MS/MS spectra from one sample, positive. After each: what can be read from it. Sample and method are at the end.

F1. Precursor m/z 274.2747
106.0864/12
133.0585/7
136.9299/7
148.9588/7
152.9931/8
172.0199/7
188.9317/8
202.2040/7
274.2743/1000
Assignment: Composition C16H36NO2+; not identified further.

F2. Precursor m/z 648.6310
60.0448/1000 = C2H6NO+
65.9981/119 = C3NO+
72.8882/130
110.8965/132
170.1463/152
275.8422/138
280.2651/659 = C18H34NO+
544.5536/140
558.9152/149
570.5097/144
630.6162/685 = C42H80NO2+ loss of H2O
Assignment: Ion formula probably C42H82NO3+.

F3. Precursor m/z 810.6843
85.1012/78 = C6H13+
88.1122/100 = C5H14N+
208.2533/102
262.2522/1000 = C18H32N+
280.2632/107 = C18H34NO+
296.0825/96
310.8423/80
612.6044/127
Assignment: Probably HexCer 42:2;O2, C48H91NO8, as [M+H]+.

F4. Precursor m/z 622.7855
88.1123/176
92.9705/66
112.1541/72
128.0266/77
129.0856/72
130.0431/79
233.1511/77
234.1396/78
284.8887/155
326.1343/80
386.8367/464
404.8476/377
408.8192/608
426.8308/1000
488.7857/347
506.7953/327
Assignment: Likely inorganic or metal-containing ion.

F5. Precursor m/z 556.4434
89.0598/1000 = C4H9O2+
103.0001/86
107.1223/62
133.0861/907 = C6H13O3+
177.1121/280 = C8H17O4+
371.2288/543 = C16H35O9+
386.1577/67
414.7580/85
458.4260/74
Assignment: Likely Octaethylene glycol monododecyl ether, CCCCCCCCCCCCOCCOCCOCCOCCOCCOCCOCCOCCO or a close isomer (C28H58O9, [M+NH4]+).
Candidates for C28H58O9 [M+NH4]+, with the chance of each: Octaethylene glycol monododecyl ether, CCCCCCCCCCCCOCCOCCOCCOCCOCCOCCOCCOCCO, p=74% | not listed, p=26%

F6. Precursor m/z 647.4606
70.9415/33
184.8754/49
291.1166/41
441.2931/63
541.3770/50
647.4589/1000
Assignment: Tentatively Irgafos 168, CC(C)(C)c1ccc(OP(Oc2ccc(C(C)(C)C)cc2C(C)(C)C)Oc2ccc(C(C)(C)C)cc2C(C)(C)C)c(C(C)(C)C)c1 (C42H63O3P, [M+H]+).

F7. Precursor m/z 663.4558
71.9424/26
87.9085/23
176.8034/26
196.7959/24
216.1337/29
420.3036/30
439.2032/57 = C26H32O4P+
473.1765/28
495.2661/1000 = C30H40O4P+
551.3292/905 = C34H48O4P+
607.3931/516 = C38H56O4P+ loss of C4H8
663.4499/42 = C42H64O4P+ (precursor)
Assignment: [M+H]+ of C42H63O4P, probably Tris(2,4-di-tert-butylphenyl)phosphate, CC(C)(C)c1ccc(OP(=O)(Oc2ccc(C(C)(C)C)cc2C(C)(C)C)Oc2ccc(C(C)(C)C)cc2C(C)(C)C)c(C(C)(C)C)c1.
Candidates for C42H63O4P [M+H]+, with the chance of each: Tris(2,4-di-tert-butylphenyl)phosphate, CC(C)(C)c1ccc(OP(=O)(Oc2ccc(C(C)(C)C)cc2C(C)(C)C)Oc2ccc(C(C)(C)C)cc2C(C)(C)C)c(C(C)(C)C)c1, p=80% | tris(3,5-ditert-butylphenyl) phosphate, CC(C)(C)c1cc(OP(=O)(Oc2cc(C(C)(C)C)cc(C(C)(C)C)c2)Oc2cc(C(C)(C)C)cc(C(C)(C)C)c2)cc(C(C)(C)C)c1, p=4% | not listed, p=16%

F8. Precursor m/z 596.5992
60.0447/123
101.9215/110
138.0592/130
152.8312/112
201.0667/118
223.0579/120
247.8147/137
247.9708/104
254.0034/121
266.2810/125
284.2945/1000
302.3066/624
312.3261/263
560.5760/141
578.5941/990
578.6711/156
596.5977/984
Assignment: Mass differences fit 2 H2O to 560.5760. Low-mass fragments fit 60.0447 C2H6NO+.

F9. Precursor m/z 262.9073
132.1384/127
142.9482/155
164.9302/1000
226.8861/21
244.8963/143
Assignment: Likely inorganic or metal-containing ion.

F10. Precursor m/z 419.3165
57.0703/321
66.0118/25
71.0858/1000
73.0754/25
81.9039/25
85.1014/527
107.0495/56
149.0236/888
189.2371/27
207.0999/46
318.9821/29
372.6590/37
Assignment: Ranked ion formulas (unconfirmed): C26H43O4+ (74% of fragment height). If right, neutral C26H42O4, [M+H]+. If C26H43O4+: main product ions: 149.0236 C8H5O3+, 107.0495 C7H7O+, 85.1014 C6H13+, 71.0858 C5H11+, 57.0703 C4H9+. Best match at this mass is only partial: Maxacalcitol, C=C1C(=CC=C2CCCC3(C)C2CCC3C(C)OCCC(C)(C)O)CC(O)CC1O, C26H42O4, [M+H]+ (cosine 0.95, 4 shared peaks).

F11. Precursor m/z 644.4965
58.0430/100
59.0493/109 = C3H7O+
89.0599/952 = C4H9O2+
133.0860/1000 = C6H13O3+
177.1122/184 = C8H17O4+
276.9190/105
355.3022/120
459.2800/168 = C20H43O11+
467.6990/112
467.8828/121
Assignment: Ion C32H70NO11+, likely [M+NH4]+ of C32H66O11; structure open. Class: Organooxygen compounds.
Candidates for C32H66O11 [M+NH4]+, with the chance of each: CCCCCCCCCCCCOCCOCCOCCOCCOCCOCCOCCOCCOCCOCCO, p=37% | CC(C)CC(C)CC(CC(C)C)OCCOCCOCCOCCOCCOCCOCCOCCOCCOCCO, p=6% | CCCCCCCCCCC(C)OCCOCCOCCOCCOCCOCCOCCOCCOCCOCCO (in silico), p=4% | not listed, p=53%

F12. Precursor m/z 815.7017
184.0735/1000 = C5H15NO4P+
Assignment: Probably SM 42:1;O2, C47H95N2O6P, as [M+H]+.

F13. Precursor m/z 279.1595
57.0703/42 = C4H9+
149.0235/1000 = C8H5O3+
167.0343/24
180.9046/33
205.0859/22
Assignment: Ion C16H23O4+, likely [M+H]+ of C16H22O4; structure open.
Candidates for C16H22O4 [M+H]+, with the chance of each: Dibutyl phthalate, CCCCOC(=O)c1ccccc1C(=O)OCCCC, p=47% | Octyl hydrogen phthalate, CCCCCCCCOC(=O)c1ccccc1C(=O)O, p=12% | Diisobutyl phthalate, CC(C)COC(=O)c1ccccc1C(=O)OCC(C)C, p=7% | not listed, p=34%

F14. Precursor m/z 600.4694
89.0598/845 = C4H9O2+
133.0860/917 = C6H13O3+
177.1121/333 = C8H17O4+
284.8894/127
386.8359/461
404.8481/1000
415.2525/293 = C18H39O10+
431.1067/75
Assignment: Likely Polidocanol, CCCCCCCCCCCCOCCOCCOCCOCCOCCOCCOCCOCCOCCO or a close isomer (C30H62O10, [M+NH4]+). Class: Organooxygen compounds.
Candidates for C30H62O10 [M+NH4]+, with the chance of each: Polidocanol, CCCCCCCCCCCCOCCOCCOCCOCCOCCOCCOCCOCCOCCO, p=88% | not listed, p=12%

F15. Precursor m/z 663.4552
59.0495/30
72.9485/28
85.0231/29
125.9195/26
335.7516/34
439.2030/114 = C26H32O4P+
495.1968/41
495.2665/1000 = C30H40O4P+
549.0078/31
551.3280/935 = C34H48O4P+
607.3911/529 = C38H56O4P+ loss of C4H8
663.4514/68 = C42H64O4P+ (precursor)
Assignment: [M+H]+ of C42H63O4P, probably Tris(2,4-di-tert-butylphenyl)phosphate, CC(C)(C)c1ccc(OP(=O)(Oc2ccc(C(C)(C)C)cc2C(C)(C)C)Oc2ccc(C(C)(C)C)cc2C(C)(C)C)c(C(C)(C)C)c1.
Candidates for C42H63O4P [M+H]+, with the chance of each: Tris(2,4-di-tert-butylphenyl)phosphate, CC(C)(C)c1ccc(OP(=O)(Oc2ccc(C(C)(C)C)cc2C(C)(C)C)Oc2ccc(C(C)(C)C)cc2C(C)(C)C)c(C(C)(C)C)c1, p=80% | tris(3,5-ditert-butylphenyl) phosphate, CC(C)(C)c1cc(OP(=O)(Oc2cc(C(C)(C)C)cc(C(C)(C)C)c2)Oc2cc(C(C)(C)C)cc(C(C)(C)C)c2)cc(C(C)(C)C)c1, p=4% | not listed, p=16%

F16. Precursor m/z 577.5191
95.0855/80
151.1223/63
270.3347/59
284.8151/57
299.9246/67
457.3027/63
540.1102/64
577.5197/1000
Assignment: Composition C37H69O4+; not identified further. This scan alone may not settle the call.

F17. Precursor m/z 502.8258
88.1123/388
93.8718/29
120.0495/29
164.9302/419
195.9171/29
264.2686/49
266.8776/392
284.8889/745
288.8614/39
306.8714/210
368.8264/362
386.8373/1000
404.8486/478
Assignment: Likely inorganic or metal-containing ion.

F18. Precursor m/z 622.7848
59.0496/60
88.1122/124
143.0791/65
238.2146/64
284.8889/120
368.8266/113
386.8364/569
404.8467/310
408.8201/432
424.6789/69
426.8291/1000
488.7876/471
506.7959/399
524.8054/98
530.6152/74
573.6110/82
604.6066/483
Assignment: Likely inorganic or metal-containing ion.

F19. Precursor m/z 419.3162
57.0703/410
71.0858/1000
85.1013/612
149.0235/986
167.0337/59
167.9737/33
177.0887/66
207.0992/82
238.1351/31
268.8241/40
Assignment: Ranked ion formulas (unconfirmed): C26H43O4+ (77% of fragment height). If C26H43O4+: main product ions: 167.0337 C8H7O4+, 149.0235 C8H5O3+, 85.1013 C6H13+, 71.0858 C5H11+, 57.0703 C4H9+. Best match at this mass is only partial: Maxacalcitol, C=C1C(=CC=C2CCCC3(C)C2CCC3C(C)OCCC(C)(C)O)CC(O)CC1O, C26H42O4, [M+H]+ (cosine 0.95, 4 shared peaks).

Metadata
Organism or sample type: Homo sapiens
Instrument: Thermo Q Exactive Orbitrap
Extract: butanol-methanol (1:1)
Material: LNCaP AI cells
Strain: LNCaP AI
Method: positive polarity, reversed-phase C18
This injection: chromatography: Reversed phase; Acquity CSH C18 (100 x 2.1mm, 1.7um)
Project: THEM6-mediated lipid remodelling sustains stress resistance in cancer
